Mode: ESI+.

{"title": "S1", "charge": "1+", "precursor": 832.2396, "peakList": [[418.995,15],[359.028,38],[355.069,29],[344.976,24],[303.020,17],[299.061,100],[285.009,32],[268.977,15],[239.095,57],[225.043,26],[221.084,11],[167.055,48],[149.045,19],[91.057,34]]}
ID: Reads as siloxane background ion. tR 1338 s.

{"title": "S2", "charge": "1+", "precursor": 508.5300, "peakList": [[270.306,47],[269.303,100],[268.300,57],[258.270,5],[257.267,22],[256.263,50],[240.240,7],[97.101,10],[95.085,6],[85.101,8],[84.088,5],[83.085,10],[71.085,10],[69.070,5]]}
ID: By mass alone: 97.101 C7H13+, 95.085 C7H11+, 85.101 C6H13+, 83.085 C6H11+, 71.085 C5H11+, 69.070 C5H9+. tR 1362 s.

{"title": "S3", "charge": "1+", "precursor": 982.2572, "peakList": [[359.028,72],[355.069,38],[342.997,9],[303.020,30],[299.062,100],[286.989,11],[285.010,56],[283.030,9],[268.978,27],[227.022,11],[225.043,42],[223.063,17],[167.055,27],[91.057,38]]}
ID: Reads as siloxane background ion. tR 1384 s.

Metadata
Acquired on: LTQ Orbitrap Elite
Run type: blank
Study: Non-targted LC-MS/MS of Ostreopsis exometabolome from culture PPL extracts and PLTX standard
Keywords: Ostreopsis, DOM, exometabolome
